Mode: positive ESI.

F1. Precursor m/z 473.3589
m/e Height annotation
117.0908 100 C6H13O2+
175.1331 55 C9H19O3+
173.1527 49 C10H21O2+
115.1115 45 C7H15O+
233.1740 21 C12H25O4+
291.2199 17
176.1327 14
349.2585 11
471.3403 11
174.1618 10
159.1361 9
177.1093 9
234.1770 8
161.1355 7
101.0956 7 C6H13O+
173.1198 7
231.1944 7 C13H27O3+
127.1166 6
118.0923 6
307.1085 5
99.0811 5 C6H11O+
359.2550 5
Identity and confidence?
Ion formula probably C30H49O4+. A better scan would help confirm this. (p = 0.66). RT = 488 s

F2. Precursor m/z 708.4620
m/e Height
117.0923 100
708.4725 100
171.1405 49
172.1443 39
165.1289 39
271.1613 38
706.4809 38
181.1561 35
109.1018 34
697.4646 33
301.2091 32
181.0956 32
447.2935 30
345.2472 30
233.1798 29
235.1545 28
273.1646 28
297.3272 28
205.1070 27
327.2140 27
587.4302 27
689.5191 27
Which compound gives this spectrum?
Small ions: 165.1289 C11H17O+, 117.0923 C6H13O2+, 109.1018 C8H13+. No formula scored well. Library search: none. RT = 492 s

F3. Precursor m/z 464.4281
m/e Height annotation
403.3784 100 C24H51O4+ (loss of C2H7NO)
447.4035 50 C26H55O5+ (loss of NH3)
404.3803 32
151.0944 26
448.4095 21
89.0578 11
195.1214 10
133.0844 7
405.3864 5
341.3400 4
449.4090 3
177.1090 3
342.3424 2
Annotation?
Ion formula probably C26H58NO5+. Another ion of the same compound would help confirm this. (p = 0.56). RT = 519 s

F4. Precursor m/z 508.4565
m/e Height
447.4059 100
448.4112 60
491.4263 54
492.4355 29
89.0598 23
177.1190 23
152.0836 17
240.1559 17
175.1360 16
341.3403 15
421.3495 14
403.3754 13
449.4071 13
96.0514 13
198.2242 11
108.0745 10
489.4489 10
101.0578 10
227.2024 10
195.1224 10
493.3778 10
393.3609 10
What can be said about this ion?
Ion formula probably C28H62NO6+. Another ion of the same compound would help confirm this. RT = 519 s

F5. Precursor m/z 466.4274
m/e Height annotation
226.2163 100 C14H28NO+
244.2281 35 C14H30NO2+
227.2194 14
240.2334 13 C15H30NO+
466.4242 11 precursor
245.2275 6 C18H29+
258.2429 5 C15H32NO2+
230.2097 4
193.1197 4
228.2218 3
199.1862 2
464.3838 2
Annotation?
Ion formula probably C29H56NO3+. (p = 0.79). RT = 539 s

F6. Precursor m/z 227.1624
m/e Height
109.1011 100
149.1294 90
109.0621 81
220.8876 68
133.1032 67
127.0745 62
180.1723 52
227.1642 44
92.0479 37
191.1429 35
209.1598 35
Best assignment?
Ion formula probably C13H23O3+. A better scan would help confirm this. RT = 547 s

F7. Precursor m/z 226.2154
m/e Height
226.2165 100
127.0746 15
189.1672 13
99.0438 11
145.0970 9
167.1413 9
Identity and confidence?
Ion formula probably C14H28NO+. May be an in-source fragment. RT = 559 s

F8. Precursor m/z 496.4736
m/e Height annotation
226.2171 100 C14H28NO+
244.2291 71 C14H30NO2+
254.2487 52 C16H32NO+
496.4682 48 precursor
240.2380 34
258.2495 27
272.2623 24
227.2272 18
494.5607 15
383.1862 15
245.2318 14
295.1490 12
273.2570 12
255.2563 11
268.2639 11 C17H34NO+
255.2322 10 C16H31O2+
469.3774 10
223.1306 10
87.0427 10
286.2755 9 C17H36NO2+
284.8182 9
175.1344 9 C9H19O3+
Which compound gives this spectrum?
Ion formula probably C31H62NO3+. A better scan would help confirm this. (p = 0.73). RT = 593 s

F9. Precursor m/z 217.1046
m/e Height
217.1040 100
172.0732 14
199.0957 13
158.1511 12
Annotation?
Ion formula probably C6H13N6O3+. RT = 595 s

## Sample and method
Organism or sample type: Homo sapiens
MS platform: maXis
Preparation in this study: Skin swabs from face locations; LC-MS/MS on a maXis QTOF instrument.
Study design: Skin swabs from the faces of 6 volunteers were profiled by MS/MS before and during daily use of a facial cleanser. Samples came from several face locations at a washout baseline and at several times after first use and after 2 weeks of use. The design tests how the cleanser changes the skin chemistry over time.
Time: day 14, 24 hours after use
Treatment: Colgate facial cleanser
Material: facial skin swab
Title: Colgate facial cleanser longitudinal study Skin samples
